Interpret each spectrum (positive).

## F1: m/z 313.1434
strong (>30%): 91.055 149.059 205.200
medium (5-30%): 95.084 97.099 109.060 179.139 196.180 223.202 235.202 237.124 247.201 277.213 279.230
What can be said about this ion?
Ion C19H21O4+, likely [M+H]+ of C19H20O4; structure open. Some main peaks are unassigned, so the spectrum may be mixed. RT = 378 s

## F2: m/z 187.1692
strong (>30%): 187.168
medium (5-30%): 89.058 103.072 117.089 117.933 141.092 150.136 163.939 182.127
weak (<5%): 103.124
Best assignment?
Ion C11H23O2+, likely [M+H]+ of C11H22O2; structure open. RT = 356 s

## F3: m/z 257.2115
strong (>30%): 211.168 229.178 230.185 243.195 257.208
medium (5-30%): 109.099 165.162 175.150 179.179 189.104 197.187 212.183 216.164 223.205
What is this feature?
Tentative formulas, best first: C15H29O3+, score 0.57. Under C15H29O3+: fragment formulas: 243.195 C14H27O3+, 229.178 C13H25O3+, 211.168 C13H23O2+, 179.179 C13H23+, 165.162 C12H21+. RT = 375 s

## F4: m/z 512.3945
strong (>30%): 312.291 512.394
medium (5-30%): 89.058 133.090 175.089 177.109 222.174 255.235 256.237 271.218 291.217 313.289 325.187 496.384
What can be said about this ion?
Best ion formula, uncertain: C29H54NO6+. RT = 374 s

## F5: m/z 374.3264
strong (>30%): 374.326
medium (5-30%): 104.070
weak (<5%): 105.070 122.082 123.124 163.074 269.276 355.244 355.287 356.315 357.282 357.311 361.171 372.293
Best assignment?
Best ion formula, uncertain: C21H44NO4+. RT = 369 s.
Peak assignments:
m/z 104.070 C4H10NO2+
m/z 122.082 C4H12NO3+
m/z 356.315 C21H42NO3+ (H2O lost)
m/z 374.326 C21H44NO4+ precursor

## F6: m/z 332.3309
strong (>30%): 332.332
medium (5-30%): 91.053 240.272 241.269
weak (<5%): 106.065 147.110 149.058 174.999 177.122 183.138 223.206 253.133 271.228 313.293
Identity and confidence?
[M]+ of C23H42N; a weak lead is Benzyl-dimethyl-tetradecylammonium, CCCCCCCCCCCCCC[N+](C)(C)Cc1ccccc1 or something close to it. RT = 393 s

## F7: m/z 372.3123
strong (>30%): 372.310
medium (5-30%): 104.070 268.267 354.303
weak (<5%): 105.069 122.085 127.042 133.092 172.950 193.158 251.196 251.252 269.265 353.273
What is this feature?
Best ion formula, uncertain: C21H42NO4+. This scan alone may not settle the call. RT = 353 s

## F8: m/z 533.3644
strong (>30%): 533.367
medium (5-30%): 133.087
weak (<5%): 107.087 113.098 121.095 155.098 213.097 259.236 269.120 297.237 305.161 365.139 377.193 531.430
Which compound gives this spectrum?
Best ion formula, uncertain: C26H54NaO9+. Another ion of the same compound would help confirm this. RT = 360 s

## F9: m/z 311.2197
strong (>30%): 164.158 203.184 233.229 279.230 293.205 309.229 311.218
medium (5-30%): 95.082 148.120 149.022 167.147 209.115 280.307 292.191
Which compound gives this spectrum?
Composition C16H32NaO4+; not identified further. Another ion of the same compound would help confirm this. RT = 373 s

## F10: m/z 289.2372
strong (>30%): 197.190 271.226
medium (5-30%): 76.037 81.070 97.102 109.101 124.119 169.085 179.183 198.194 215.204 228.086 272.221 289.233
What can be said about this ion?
Ion C16H33O4+, likely [M+H]+ of C16H32O4; structure open. Class: Glycerolipids. This scan alone may not settle the call. RT = 367 s.
Peak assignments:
m/z 81.070 C6H9+
m/z 97.102 C7H13+
m/z 109.101 C8H13+
m/z 197.190 C13H25O+ (C3H8O3 lost)
m/z 271.226 C16H31O3+ (H2O lost)
m/z 289.233 C16H33O4+ precursor

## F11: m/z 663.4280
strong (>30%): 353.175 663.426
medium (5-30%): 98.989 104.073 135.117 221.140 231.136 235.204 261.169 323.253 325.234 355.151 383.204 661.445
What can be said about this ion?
Best ion formula, uncertain: C32H64NaO12+. Another ion of the same compound would help confirm this. RT = 381 s

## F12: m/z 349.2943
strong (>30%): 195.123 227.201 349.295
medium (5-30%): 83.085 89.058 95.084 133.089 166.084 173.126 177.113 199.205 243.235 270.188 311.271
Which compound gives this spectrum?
Ion C19H41O5+, likely [M+H]+ of C19H40O5; structure open. RT = 381 s

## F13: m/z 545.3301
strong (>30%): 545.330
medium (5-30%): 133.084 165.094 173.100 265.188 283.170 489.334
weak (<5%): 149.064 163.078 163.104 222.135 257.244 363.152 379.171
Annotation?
Best ion formula, uncertain: C25H53O10S+. This scan alone may not settle the call. RT = 383 s

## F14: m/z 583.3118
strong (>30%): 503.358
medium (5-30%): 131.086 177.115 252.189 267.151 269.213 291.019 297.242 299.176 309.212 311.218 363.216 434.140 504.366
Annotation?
[M+Na]+ of C25H52O11S; a weak lead is CCCCCCCCCCCOCCOCCOCCOCCOCCOCCOCCOS(=O)(=O)O or something close to it. Another ion of the same compound would help confirm this. RT = 350 s.
Peak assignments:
m/z 131.086 C10H11+
m/z 269.213 C16H29O3+
m/z 297.242 C18H33O3+
m/z 311.218 C16H32NaO4+
m/z 503.358 C25H52NaO8+ (SO3 lost)

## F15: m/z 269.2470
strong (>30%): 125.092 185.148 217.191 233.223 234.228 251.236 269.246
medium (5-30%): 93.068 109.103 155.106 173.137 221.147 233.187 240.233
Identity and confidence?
Composition C17H33O2+; not identified further. Some main peaks are unassigned, so the spectrum may be mixed. RT = 366 s

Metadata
Sample origin: Homo sapiens
Mass spectrometer: maXis
Preparation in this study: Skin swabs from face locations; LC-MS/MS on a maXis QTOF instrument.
Run details: treatment: Colgate facial cleanser; material: facial skin swab; time: day 1, 4 hours after first use
Dataset: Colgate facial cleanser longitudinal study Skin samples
Tags: Facial cleanser, skin, temporal
